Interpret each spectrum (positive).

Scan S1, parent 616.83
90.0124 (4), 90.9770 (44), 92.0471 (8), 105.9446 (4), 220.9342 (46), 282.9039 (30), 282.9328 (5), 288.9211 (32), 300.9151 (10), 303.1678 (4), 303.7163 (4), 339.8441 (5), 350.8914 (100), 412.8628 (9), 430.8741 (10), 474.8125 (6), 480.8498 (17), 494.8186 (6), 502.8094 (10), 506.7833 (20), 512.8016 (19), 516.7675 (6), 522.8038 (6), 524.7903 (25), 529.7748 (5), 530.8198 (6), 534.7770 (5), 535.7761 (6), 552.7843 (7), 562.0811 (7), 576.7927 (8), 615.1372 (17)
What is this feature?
Reads as inorganic or metal-containing ion. Confidence 0.80. tR 234 s.

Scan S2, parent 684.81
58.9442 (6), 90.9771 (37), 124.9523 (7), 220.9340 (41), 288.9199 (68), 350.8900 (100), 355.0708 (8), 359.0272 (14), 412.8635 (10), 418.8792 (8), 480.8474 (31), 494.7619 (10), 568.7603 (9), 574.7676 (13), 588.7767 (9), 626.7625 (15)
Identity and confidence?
Reads as inorganic or metal-containing ion. Confidence 0.80. tR 235 s.

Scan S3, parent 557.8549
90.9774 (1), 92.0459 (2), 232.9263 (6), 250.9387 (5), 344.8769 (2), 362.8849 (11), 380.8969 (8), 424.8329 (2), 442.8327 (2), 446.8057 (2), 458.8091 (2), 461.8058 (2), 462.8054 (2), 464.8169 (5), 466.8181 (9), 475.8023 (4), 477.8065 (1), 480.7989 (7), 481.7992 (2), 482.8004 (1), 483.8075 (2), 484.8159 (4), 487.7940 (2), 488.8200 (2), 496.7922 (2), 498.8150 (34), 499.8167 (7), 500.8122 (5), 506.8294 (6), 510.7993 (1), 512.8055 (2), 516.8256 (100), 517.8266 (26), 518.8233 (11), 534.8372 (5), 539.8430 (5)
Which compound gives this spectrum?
Reads as inorganic or metal-containing ion. Confidence 0.80. tR 236 s.

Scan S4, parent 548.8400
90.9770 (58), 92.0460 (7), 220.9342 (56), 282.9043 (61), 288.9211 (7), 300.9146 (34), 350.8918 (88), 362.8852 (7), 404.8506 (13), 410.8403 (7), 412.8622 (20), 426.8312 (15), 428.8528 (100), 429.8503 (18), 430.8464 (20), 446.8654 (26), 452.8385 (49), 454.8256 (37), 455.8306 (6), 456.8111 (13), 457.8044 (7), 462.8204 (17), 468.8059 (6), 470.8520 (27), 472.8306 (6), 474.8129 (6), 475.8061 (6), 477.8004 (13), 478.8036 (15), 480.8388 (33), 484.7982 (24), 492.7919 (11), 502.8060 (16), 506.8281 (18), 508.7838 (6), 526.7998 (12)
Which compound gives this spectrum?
Reads as inorganic or metal-containing ion. Confidence 0.80. tR 236 s.

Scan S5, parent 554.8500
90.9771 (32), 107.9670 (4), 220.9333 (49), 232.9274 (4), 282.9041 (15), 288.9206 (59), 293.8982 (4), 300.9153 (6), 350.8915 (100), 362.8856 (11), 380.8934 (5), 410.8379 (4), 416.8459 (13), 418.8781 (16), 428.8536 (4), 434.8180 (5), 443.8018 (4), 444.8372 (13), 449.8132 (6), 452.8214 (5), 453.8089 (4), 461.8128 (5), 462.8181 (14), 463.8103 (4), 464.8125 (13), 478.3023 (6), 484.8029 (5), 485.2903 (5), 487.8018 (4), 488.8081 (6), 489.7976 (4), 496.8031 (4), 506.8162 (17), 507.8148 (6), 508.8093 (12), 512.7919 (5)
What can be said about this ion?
Reads as inorganic or metal-containing ion. Confidence 0.80. tR 237 s.

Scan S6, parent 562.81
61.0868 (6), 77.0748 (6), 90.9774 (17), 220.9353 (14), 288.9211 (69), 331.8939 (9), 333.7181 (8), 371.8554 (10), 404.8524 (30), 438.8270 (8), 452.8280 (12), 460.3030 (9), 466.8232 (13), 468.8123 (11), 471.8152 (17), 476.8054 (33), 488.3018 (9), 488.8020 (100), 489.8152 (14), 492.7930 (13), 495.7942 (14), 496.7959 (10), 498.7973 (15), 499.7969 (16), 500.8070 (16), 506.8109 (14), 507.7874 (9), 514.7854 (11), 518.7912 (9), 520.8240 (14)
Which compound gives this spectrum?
Reads as inorganic or metal-containing ion. Confidence 0.65. tR 237 s.

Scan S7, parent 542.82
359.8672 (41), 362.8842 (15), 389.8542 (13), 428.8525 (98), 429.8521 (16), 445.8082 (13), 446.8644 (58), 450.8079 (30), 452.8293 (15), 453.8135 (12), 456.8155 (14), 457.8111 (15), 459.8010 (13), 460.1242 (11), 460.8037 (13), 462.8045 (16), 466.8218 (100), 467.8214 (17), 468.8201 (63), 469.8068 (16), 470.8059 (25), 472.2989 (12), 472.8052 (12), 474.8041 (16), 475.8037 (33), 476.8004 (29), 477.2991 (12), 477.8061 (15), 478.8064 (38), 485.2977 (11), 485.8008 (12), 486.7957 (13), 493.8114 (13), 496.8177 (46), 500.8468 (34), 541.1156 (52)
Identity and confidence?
Reads as inorganic or metal-containing ion. Confidence 0.80. tR 237 s.

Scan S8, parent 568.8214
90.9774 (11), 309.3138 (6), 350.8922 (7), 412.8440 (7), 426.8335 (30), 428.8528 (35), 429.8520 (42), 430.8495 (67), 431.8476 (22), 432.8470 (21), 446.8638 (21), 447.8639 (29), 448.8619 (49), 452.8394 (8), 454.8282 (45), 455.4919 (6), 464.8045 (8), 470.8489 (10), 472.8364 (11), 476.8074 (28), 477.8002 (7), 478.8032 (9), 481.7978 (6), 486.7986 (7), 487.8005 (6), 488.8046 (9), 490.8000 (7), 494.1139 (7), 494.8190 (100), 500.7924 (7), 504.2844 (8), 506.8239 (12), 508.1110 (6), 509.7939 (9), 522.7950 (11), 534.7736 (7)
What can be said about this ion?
Reads as inorganic or metal-containing ion. Confidence 0.80. tR 238 s.

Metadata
Sample origin: Nostoc punctiforme
Instrument: Q Exactive
Preparation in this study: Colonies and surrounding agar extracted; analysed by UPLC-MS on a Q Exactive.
Run details: extract: colony and surrounding agar; strain: ATCC 29133 (PCC 73102); genotype: pks2 knockout
Project: Nostoc punctiforme ATCC 29133
